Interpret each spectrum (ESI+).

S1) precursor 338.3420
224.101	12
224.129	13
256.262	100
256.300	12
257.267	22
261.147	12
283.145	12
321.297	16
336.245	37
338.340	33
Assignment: Ion formula probably C22H44NO+. Retention 546 s.

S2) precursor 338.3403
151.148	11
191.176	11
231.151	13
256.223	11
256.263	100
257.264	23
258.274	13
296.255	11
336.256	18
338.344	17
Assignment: The ion is C22H44NO+. A better scan would help confirm this. Retention 547 s.

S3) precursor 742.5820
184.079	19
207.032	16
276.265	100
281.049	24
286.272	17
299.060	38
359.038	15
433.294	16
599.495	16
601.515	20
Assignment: Unassigned. Retention 548 s.

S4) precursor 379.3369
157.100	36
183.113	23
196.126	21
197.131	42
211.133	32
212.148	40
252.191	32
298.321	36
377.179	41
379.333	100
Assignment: Ion formula probably C28H43+. A better scan would help confirm this. Much of the strong signal is not assigned to this ion. Retention 551 s.

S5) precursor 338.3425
128.101	11
203.019	10
203.993	8
208.205	7	C14H26N+
238.895	9
245.229	11
256.262	100	C16H34NO+ (C6H10 lost)
257.278	13
276.217	8
336.246	14
Assignment: [M+H]+ of C22H43NO; probably N-cyclohexylhexadecanamide, CCCCCCCCCCCCCCCC(=O)NC1CCCCC1 or a near isomer. A better scan would help confirm this. Retention 552 s.
Possible structures for C22H43NO [M+H]+ (probability): N-cyclohexylhexadecanamide, CCCCCCCCCCCCCCCC(=O)NC1CCCCC1 70% | none of these 30%

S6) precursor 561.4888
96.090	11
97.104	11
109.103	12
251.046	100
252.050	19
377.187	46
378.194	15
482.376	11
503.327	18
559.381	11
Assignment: No annotation. Retention 554 s.

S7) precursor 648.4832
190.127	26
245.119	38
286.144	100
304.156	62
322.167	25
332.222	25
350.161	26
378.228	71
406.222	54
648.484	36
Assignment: Candidate ion formulas, none certain: C35H70NO7S+ (score 0.28, explains 95%). Retention 555 s.

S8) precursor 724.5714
206.191	100	C14H24N+
207.192	16
234.222	59	C16H28N+
246.106	6
262.251	9	C18H32N+
544.508	37	C36H66NO2+
545.510	9
546.521	14	C36H68NO2+
546.561	6	C37H72NO+
721.492	7
Assignment: Probably HexCer 36:3;O2, C42H77NO8, as [M+H]+. Retention 555 s.

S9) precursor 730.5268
184.078	5
228.091	8
239.088	10
327.288	4	C20H39O3+
453.341	5	C24H45N4O4+
589.522	17	C39H65N4+
590.524	9
618.403	9	C36H52N5O4+
728.509	17
730.524	100	C44H68N5O4+ (precursor)
Assignment: Ion formula probably C44H68N5O4+. Retention 556 s.
Possible structures for C44H67N5O4 [M+H]+ (probability): Ibrexafungerp, CC(C)C(C)C1(C)CCC2(C)C3CCC4C5(COCC4(C)C(OCC(C)(N)C(C)(C)C)C(n4ncnc4-c4ccncc4)C5)C3=CCC2(C)C1C(=O)O 46% | none of these 54%

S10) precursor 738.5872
193.085	12	C11H13O3+
221.085	12
239.093	15
259.244	18
276.270	100	C19H34N+
277.268	24
294.283	13
558.530	13
735.504	28
736.493	20
Assignment: Probably HexCer 37:3;O2, C43H79NO8, as [M+H]+. Retention 558 s.

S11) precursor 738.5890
239.093	35	C12H15O5+
240.094	13
257.096	16	C19H13O+
259.242	20	C19H31+
276.268	100	C19H34N+
277.273	27
294.277	23	C19H36NO+
300.288	27	C18H38NO2+
735.507	25
736.514	13
Assignment: Probably HexCer 37:3;O2, C43H79NO8, as [M+H]+. Retention 560 s.

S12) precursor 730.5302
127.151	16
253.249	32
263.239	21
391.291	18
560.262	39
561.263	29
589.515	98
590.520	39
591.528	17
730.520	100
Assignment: Neutral losses: C2H8NO4P to 589.515. Retention 561 s.

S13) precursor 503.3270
112.116	18
175.018	16
188.071	18
239.211	22
241.844	18
251.047	100
252.046	23
377.189	33	C21H30O4P+
378.198	21
501.371	17
Assignment: Ion formula probably C30H48O4P+. Retention 562 s.
Possible structures for C30H47O4P [M+H]+ (probability): bis(4-nonylphenyl) hydrogen phosphate, CCCCCCCCCc1ccc(OP(=O)(O)Oc2ccc(CCCCCCCCC)cc2)cc1 38% | dinonyl (2-phenylphenyl) phosphate, CCCCCCCCCOP(=O)(OCCCCCCCCC)Oc1ccccc1-c1ccccc1 6% | 2-heptylundecyl diphenyl phosphate, CCCCCCCCCC(CCCCCCC)COP(=O)(Oc1ccccc1)Oc1ccccc1 4% | none of these 52%

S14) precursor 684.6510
264.281	17
265.263	30
282.280	100	C18H36NO+
283.284	23
300.289	72	C18H38NO2+
301.303	21
318.297	17	C18H40NO3+
666.637	86	C42H84NO4+ (H2O lost)
667.640	18
681.269	18
Assignment: Probably Cer 42:0;O4, C42H85NO5, as [M+H]+. Retention 563 s.

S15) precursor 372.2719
148.023	4
149.032	4
150.038	3	C8H8NS+
162.038	13	C9H8NS+
163.043	3
176.054	4	C10H10NS+
190.070	2	C11H12NS+
204.087	3
246.138	2
372.271	100	C24H38NS+ (precursor)
Assignment: Ion formula probably C24H38NS+. A better scan would help confirm this. Retention 564 s.
Possible structures (probability): 2-[(Z)-heptadec-8-enyl]-1,3-benzothiazole, CCCCCCCCC=CCCCCCCCc1nc2ccccc2s1 as [M+H]+ 11% | 1-dodecyl-3-(thiolan-1-ium-1-yl)indole, CCCCCCCCCCCCn1cc([S+]2CCCC2)c2ccccc21 as [M]+ 8% | none of these 81%

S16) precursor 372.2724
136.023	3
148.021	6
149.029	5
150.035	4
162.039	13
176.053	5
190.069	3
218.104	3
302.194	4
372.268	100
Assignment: The ion is C24H38NS+. A better scan would help confirm this. Retention 566 s.

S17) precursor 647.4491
211.058	50
363.174	10	C18H28NaO6+
423.206	9
474.281	8
475.316	12
535.320	17	C28H48NaO8+
537.329	21
587.432	12
589.443	13
647.447	100	C36H64NaO8+ (precursor)
Assignment: Likely formula C36H64O8 ([M+Na]+, ion C36H64NaO8+). A better scan would help confirm this. Retention 567 s.

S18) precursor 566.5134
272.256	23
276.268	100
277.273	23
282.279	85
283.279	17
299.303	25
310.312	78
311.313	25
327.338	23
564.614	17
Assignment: Ion formula probably C35H68NO4+. Retention 568 s.

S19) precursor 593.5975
282.278	4
299.305	2
309.327	14	C20H41N2+
310.311	100	C20H40NO+
311.313	17
312.318	2
327.334	21	C20H43N2O+
328.334	6
591.366	2
593.591	3	C38H77N2O2+ (precursor)
Assignment: [M+H]+ of C38H76N2O2; probably CCCCCCCCCCCCCCCCCC(=O)NCCNC(=O)CCCCCCCCCCCCCCCCC or a near isomer. Likely class: Fatty Acyls. Retention 569 s.
Possible structures for C38H76N2O2 [M+H]+ (probability): CCCCCCCCCCCCCCCCCC(=O)NCCNC(=O)CCCCCCCCCCCCCCCCC 75% | none of these 25%

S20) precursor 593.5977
282.279	2
309.324	11	C20H41N2+
310.309	100	C20H40NO+
311.314	24
312.314	3
327.336	15	C20H43N2O+
328.337	3
338.339	1
593.605	3
Assignment: [M+H]+ of C38H76N2O2; probably CCCCCCCCCCCCCCCCCC(=O)NCCNC(=O)CCCCCCCCCCCCCCCCC or a near isomer. Retention 570 s.
Possible structures for C38H76N2O2 [M+H]+ (probability): CCCCCCCCCCCCCCCCCC(=O)NCCNC(=O)CCCCCCCCCCCCCCCCC 75% | none of these 25%

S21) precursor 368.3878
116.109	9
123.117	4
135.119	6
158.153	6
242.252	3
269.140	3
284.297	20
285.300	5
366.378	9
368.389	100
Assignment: The ion is C24H50NO+. Retention 570 s.

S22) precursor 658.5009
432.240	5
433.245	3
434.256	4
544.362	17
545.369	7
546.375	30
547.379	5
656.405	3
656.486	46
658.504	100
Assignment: Candidate ion formulas, none certain: C40H68NO6+ (score 0.42, explains 72%). Retention 572 s.

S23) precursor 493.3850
149.132	4	C11H17+
269.137	22
270.159	4
288.803	3
318.794	4
336.807	5
363.787	5
381.263	85	C20H38NaO5+
382.268	11
493.388	100	C28H54NaO5+ (precursor)
Assignment: Likely formula C28H54O5 ([M+Na]+, ion C28H54NaO5+). Retention 573 s.
Possible structures for C28H54O5 [M+Na]+ (probability): 2-ethylhexyl 6-[6-(2-ethylhexoxy)-6-oxohexoxy]hexanoate, CCCCC(CC)COC(=O)CCCCCOCCCCCC(=O)OCC(CC)CCCC 21% | CCCCC(CC)COC(=O)CC(OCC(CC)CCCC)C(=O)OCC(CC)CCCC (in silico) 3% | none of these 76%

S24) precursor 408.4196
117.109	4
119.964	5
206.101	13
239.233	5
284.294	41	C18H38NO+
285.298	10
326.343	100	C21H44NO+ (C6H10 lost)
327.348	11
328.351	5
408.417	25	C27H54NO+ (precursor)
Assignment: Likely formula C27H53NO ([M+H]+, ion C27H54NO+). A better scan would help confirm this. Retention 577 s.
Possible structures for C27H53NO [M+H]+ (probability): CCCCCCCCCCCCCCCCCC(=O)N(C(C)C)C1CCCCC1 (in silico) 10% | none of these 90%

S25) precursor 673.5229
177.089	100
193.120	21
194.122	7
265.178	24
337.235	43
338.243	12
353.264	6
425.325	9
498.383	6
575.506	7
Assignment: Candidate ion formulas, none certain: C35H75N2NaO6P+ (score 0.09, explains 91%). Retention 580 s.

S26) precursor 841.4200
149.060	14	C9H9O2+
163.124	12
205.130	12
457.184	14	C25H29O8+
563.227	100	C32H35O9+
564.226	23
565.236	16
619.289	80	C36H43O9+
620.297	19
676.362	20
Assignment: Tentatively CC(C)(C)c1cc(CCC(=O)OCC(COC(=O)CCc2ccc(O)cc2)(COC(=O)CCc2ccc(O)cc2)COC(=O)CCc2ccc(O)cc2)cc(C(C)(C)C)c1O (C49H60O12, [M+H]+). A better scan would help confirm this. Retention 587 s.
Possible structures for C49H60O12 [M+H]+ (probability): CC(C)(C)c1cc(CCC(=O)OCC(COC(=O)CCc2ccc(O)cc2)(COC(=O)CCc2ccc(O)cc2)COC(=O)CCc2ccc(O)cc2)cc(C(C)(C)C)c1O 55% | none of these 45%

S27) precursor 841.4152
107.050	28	C7H7O+
159.087	14
177.144	14
219.178	19
415.172	20
563.230	100	C32H35O9+
564.237	37
619.274	38	C32H43O12+
675.377	19
784.614	14
Assignment: Ion formula probably C49H61O12+. A better scan would help confirm this. Retention 591 s.
Possible structures for C49H60O12 [M+H]+ (probability): CC(C)(C)c1cc(CCC(=O)OCC(COC(=O)CCc2ccc(O)cc2)(COC(=O)CCc2ccc(O)cc2)COC(=O)CCc2ccc(O)cc2)cc(C(C)(C)C)c1O 23% | none of these 77%

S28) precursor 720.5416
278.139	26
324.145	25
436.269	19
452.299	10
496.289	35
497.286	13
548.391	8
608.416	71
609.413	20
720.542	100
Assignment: Candidate ion formulas, none certain: C42H74NO8+ (score 0.26, explains 85%). Retention 593 s.

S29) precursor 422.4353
172.169	1
340.357	100	C22H46NO+ (C6H10 lost)
341.359	20
342.367	2
422.435	30	C28H56NO+ (precursor)
Assignment: [M+H]+ of C28H55NO; probably N-cyclohexyldocosanamide, CCCCCCCCCCCCCCCCCCCCCC(=O)NC1CCCCC1 or a near isomer. Retention 595 s.
Possible structures for C28H55NO [M+H]+ (probability): N-cyclohexyldocosanamide, CCCCCCCCCCCCCCCCCCCCCC(=O)NC1CCCCC1 74% | none of these 26%

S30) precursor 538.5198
121.099	7
208.204	100	C14H26N+
209.210	16
226.213	10
236.234	7
264.270	8	C18H34N+
282.278	30	C18H36NO+
299.305	7
311.289	7
318.780	8
Assignment: Tentatively the lipid Cer 34:1;O2 (C34H67NO3, [M+H]+). Retention 598 s.

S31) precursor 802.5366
116.070	22	C5H10NO2+
146.981	100	C2H5NaO4P+
285.099	22
503.332	21
589.549	32
597.488	30
619.465	34
620.477	48
743.459	35	C41H69NaO8P+ (C3H9N lost)
802.537	59	C44H78NNaO8P+ (precursor)
Assignment: Tentatively the lipid PC 36:5 (C44H78NO8P, [M+Na]+). Another ion of the same compound would help confirm this. Retention 598 s.

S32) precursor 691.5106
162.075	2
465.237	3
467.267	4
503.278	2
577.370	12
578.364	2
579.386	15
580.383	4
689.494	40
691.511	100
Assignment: Ion formula probably C39H72NaO8+. Another ion of the same compound would help confirm this. Retention 601 s.

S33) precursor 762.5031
120.966	24
164.008	100	C2H8NNaO4P+
184.076	19	C12H10NO+
337.273	13
599.501	26
621.485	87
622.491	41
719.466	35	C39H69NaO8P+ (C2H5N lost)
720.456	15	C38H68NNaO8P+ (C3H6 lost)
762.507	43	C41H74NNaO8P+ (precursor)
Assignment: Ion formula probably C41H74NNaO8P+. Likely class: Glycerophospholipids. Retention 606 s.

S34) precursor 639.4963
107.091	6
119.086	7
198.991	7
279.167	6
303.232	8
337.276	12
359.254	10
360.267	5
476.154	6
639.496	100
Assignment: Ion formula probably C41H67O5+. Retention 610 s.

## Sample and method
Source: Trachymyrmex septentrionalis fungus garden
Mass spectrometer: maXis
Preparation in this study: Fungus garden extracted with DCM:MeOH 2:1; UPLC on Kinetex 1.7 um C18 column (50x2.1 mm) with maXis Q-TOF (Bruker) ESI MS/MS.
Extract: DCM:MeOH 2:1
Material: fungus garden
Method: C18 UHPLC, maXis Q-TOF ESI
Dataset: 20180213 NSF FGA metadata MassIVE
Tags: Fungus-growing Ants, Trachymyrmex septentrionalis
